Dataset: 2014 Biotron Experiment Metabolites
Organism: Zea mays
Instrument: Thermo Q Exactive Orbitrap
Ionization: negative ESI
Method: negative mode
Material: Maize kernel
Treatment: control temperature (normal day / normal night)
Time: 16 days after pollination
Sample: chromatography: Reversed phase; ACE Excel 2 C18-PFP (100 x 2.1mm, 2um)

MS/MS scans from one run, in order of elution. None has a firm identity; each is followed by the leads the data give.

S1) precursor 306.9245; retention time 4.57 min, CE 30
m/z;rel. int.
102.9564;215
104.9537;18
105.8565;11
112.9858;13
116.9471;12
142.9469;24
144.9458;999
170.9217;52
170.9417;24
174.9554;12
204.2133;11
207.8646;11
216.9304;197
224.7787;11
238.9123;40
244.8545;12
Reads as inorganic or metal-containing ion. Confidence 0.80.

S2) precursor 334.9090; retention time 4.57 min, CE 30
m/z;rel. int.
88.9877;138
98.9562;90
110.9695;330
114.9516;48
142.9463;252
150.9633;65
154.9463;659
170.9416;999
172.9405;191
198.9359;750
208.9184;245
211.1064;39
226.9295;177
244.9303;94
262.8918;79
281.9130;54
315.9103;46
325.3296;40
Reads as inorganic or metal-containing ion. Confidence 0.80.

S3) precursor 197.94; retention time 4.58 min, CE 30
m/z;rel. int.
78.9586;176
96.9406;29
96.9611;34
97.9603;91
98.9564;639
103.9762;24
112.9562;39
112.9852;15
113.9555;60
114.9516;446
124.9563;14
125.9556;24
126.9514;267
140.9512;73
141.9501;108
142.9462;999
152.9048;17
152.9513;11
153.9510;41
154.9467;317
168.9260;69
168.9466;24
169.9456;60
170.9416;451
Reads as inorganic or metal-containing ion. Confidence 0.80.

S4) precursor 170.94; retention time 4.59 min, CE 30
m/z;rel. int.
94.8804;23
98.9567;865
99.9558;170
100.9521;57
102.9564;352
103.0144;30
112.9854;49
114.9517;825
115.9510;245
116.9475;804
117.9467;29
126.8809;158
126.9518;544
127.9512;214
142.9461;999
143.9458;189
Reads as inorganic or metal-containing ion. Confidence 0.80.

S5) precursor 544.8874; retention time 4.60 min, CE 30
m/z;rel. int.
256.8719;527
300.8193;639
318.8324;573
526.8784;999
Reads as inorganic or metal-containing ion. Confidence 0.65.

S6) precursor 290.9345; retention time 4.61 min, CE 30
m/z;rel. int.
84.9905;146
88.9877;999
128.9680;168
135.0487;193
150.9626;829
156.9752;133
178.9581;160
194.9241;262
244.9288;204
Reads as inorganic or metal-containing ion. Confidence 0.80.

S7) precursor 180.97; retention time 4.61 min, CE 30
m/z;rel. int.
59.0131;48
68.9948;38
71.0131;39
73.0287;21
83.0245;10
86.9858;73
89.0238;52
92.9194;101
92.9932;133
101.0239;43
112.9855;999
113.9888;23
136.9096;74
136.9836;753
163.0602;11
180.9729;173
Reads as inorganic or metal-containing ion. Confidence 0.80.

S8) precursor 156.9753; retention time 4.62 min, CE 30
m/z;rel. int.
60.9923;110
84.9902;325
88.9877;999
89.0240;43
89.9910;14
Probably not a sample metabolite as such: magnesium adduct ion, MgC5H2O3Na-. Confidence 0.51.
